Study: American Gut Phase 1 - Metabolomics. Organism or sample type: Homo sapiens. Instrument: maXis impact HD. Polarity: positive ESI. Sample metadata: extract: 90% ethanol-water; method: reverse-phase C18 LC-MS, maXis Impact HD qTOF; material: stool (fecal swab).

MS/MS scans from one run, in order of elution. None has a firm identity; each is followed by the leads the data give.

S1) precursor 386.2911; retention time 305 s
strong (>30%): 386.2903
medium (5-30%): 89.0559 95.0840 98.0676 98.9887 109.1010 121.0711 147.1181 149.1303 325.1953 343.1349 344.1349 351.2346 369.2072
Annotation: Tentative composition C21H40NO5+. This scan alone may not settle the call.

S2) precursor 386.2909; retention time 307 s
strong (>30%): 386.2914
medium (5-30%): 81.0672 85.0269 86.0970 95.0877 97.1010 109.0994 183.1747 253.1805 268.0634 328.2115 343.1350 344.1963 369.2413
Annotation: Tentative composition C21H40NO5+.

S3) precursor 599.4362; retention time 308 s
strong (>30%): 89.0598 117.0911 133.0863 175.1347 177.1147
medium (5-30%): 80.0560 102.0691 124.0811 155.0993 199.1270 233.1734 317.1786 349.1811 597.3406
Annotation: Tentative composition C30H63O11+. Some main peaks are unassigned, so the spectrum may be mixed.

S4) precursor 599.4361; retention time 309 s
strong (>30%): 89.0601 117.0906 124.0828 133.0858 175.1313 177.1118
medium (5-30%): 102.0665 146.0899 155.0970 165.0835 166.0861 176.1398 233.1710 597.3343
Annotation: Ion C30H63O11+, likely [M+H]+ of C30H62O11; structure open. (p = 0.90).
Fragment ions: m/z 89.0601 C4H9O2+ | m/z 117.0906 C6H13O2+

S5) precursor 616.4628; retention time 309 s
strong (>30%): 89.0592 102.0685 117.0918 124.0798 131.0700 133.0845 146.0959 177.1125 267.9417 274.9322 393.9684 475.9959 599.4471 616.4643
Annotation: Tentative composition C30H66NO11+. Some main peaks are unassigned, so the spectrum may be mixed.

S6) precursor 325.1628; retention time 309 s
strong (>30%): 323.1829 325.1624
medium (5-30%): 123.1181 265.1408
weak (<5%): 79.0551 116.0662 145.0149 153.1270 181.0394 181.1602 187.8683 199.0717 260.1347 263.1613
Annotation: Tentative composition C15H26NaO6+. This scan alone may not settle the call.

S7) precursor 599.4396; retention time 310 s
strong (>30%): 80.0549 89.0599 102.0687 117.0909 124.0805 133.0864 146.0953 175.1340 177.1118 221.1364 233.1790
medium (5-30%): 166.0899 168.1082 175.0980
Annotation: Tentative composition C30H63O11+. This scan alone may not settle the call.

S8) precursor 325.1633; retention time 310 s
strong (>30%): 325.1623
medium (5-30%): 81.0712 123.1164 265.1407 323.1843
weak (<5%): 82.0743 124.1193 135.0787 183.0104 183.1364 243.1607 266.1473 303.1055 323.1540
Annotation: Tentative composition C15H26NaO6+. This scan alone may not settle the call.

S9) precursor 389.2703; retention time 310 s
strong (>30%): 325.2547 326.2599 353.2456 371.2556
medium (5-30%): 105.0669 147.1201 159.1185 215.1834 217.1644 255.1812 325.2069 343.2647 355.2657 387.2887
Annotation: Tentative composition C24H37O4+.

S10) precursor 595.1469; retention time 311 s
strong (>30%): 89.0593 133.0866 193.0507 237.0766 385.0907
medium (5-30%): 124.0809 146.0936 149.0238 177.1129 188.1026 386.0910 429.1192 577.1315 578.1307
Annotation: The ion is C30H27O13+. Likely class: Carboxylic acids and derivatives. (p = 0.97).
Fragment ions: m/z 89.0593 C4H9O2+ | m/z 149.0238 C8H5O3+ | m/z 237.0766 C12H13O5+ | m/z 385.0907 C20H17O8+ | m/z 386.0910 C27H14O3+• | m/z 429.1192 C22H21O9+ | m/z 577.1315 C30H25O12+ (loss of H2O)

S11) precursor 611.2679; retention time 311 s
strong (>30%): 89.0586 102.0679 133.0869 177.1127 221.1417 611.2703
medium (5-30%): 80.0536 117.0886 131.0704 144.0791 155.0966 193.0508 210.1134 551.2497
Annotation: By mass alone: 131.0704 C6H11O3+, 89.0586 C4H9O2+. No formula scored well. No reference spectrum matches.

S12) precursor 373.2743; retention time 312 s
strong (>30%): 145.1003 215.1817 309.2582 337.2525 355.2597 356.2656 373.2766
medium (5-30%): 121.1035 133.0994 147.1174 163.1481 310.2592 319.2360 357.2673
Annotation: The ion is C24H37O3+.

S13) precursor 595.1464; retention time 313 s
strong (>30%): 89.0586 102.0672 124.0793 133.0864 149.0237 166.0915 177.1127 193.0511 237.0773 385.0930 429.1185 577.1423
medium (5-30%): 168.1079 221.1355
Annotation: The ion is C30H27O13+. This scan alone may not settle the call.

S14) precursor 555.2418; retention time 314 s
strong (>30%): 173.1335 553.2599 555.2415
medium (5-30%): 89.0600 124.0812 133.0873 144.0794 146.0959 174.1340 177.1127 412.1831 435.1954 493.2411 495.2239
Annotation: Tentative composition C25H40NaO12+. This scan alone may not settle the call.

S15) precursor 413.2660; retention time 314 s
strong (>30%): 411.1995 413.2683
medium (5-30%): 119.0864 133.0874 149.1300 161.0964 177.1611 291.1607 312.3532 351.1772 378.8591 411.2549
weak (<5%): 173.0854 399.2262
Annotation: Tentative composition C24H38NaO4+. This scan alone may not settle the call.

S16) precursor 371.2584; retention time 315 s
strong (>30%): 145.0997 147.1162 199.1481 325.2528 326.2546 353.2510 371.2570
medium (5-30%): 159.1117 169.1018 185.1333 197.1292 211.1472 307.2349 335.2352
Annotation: The ion is C24H35O3+. This scan alone may not settle the call. (p = 0.96).
Fragment ions: m/z 147.1162 C11H15+ | m/z 169.1018 C13H13+ | m/z 185.1333 C14H17+ | m/z 199.1481 C15H19+ | m/z 211.1472 C16H19+ | m/z 325.2528 C23H33O+ (loss of CH2O2) | m/z 335.2352 C24H31O+ (loss of 2 H2O) | m/z 371.2570 C24H35O3+ (precursor)

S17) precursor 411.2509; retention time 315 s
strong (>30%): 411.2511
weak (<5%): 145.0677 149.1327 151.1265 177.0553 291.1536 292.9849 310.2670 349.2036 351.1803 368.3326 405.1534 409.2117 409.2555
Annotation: Tentative composition C24H36NaO4+. This scan alone may not settle the call.

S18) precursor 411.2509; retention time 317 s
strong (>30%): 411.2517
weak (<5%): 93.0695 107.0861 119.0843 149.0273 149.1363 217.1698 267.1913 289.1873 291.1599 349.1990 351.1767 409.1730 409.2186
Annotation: Tentative composition C24H36NaO4+.

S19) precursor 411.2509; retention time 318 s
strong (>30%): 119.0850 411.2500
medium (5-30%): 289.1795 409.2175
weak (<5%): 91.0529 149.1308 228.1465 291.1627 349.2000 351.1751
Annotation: Tentative composition C24H36NaO4+. (p = 0.59).
Fragment ions: m/z 119.0850 C9H11+ | m/z 289.1795 C18H25O3+ | m/z 411.2500 C24H36NaO4+ (precursor)

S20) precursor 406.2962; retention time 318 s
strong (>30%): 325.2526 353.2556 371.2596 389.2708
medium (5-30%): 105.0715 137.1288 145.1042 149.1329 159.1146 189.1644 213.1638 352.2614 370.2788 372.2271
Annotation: Tentative composition C24H40NO4+. Likely class: Steroids and steroid derivatives. (p = 0.86).
Fragment ions: m/z 149.1329 C11H17+ | m/z 189.1644 C14H21+ | m/z 213.1638 C16H21+ | m/z 325.2526 C23H33O+ (loss of CH7NO3) | m/z 352.2614 C24H34NO+ (loss of 3 H2O) | m/z 353.2556 C20H35NO4+• | m/z 371.2596 C24H35O3+ (loss of H2O + NH3)

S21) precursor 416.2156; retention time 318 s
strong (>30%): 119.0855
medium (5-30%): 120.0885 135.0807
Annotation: By mass alone: 135.0807 C9H11O+, 119.0855 C9H11+. No formula scored well. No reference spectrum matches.

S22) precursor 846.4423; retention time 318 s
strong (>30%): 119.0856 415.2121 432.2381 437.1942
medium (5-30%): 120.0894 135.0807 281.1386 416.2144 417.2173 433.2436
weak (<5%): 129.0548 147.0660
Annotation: By mass alone: 135.0807 C9H11O+, 119.0856 C9H11+. No formula scored well. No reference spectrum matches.

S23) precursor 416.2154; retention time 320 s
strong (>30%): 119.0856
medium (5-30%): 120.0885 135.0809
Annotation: By mass alone: 135.0809 C9H11O+, 119.0856 C9H11+. No formula scored well. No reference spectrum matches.

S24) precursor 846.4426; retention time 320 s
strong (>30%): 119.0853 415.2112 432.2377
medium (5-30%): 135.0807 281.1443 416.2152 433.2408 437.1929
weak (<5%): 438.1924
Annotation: By mass alone: 135.0807 C9H11O+, 119.0853 C9H11+. No formula scored well. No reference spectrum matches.

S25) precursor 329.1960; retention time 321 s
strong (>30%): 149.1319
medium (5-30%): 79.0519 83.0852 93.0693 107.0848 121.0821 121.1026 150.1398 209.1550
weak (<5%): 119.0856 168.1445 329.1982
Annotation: Ion C17H29O6+, likely [M+H]+ of C17H28O6; structure open. (p = 0.88).
Fragment ions: m/z 83.0852 C6H11+ | m/z 93.0693 C7H9+ | m/z 107.0848 C8H11+ | m/z 119.0856 C9H11+ | m/z 149.1319 C11H17+ | m/z 329.1982 C17H29O6+ (precursor)

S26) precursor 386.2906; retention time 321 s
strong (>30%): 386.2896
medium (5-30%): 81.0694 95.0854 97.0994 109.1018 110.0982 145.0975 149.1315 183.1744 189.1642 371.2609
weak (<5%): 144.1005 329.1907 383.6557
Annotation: Tentative composition C21H40NO5+.

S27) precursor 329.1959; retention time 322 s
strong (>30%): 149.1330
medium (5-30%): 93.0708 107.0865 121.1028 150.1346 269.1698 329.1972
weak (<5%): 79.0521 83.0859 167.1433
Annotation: Ion C17H29O6+, likely [M+H]+ of C17H28O6; structure open. This scan alone may not settle the call. (p = 0.78).
Fragment ions: m/z 83.0859 C6H11+ | m/z 149.1330 C11H17+ | m/z 167.1433 C11H19O+ | m/z 329.1972 C17H29O6+ (precursor)

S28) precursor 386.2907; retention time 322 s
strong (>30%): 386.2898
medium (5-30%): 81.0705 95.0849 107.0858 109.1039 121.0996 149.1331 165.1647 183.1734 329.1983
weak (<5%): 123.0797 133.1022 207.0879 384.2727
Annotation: Tentative composition C21H40NO5+.

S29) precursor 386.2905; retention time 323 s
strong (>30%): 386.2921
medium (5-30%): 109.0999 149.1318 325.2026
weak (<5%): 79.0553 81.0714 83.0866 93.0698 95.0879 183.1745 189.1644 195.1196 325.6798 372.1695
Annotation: Tentative composition C21H40NO5+.
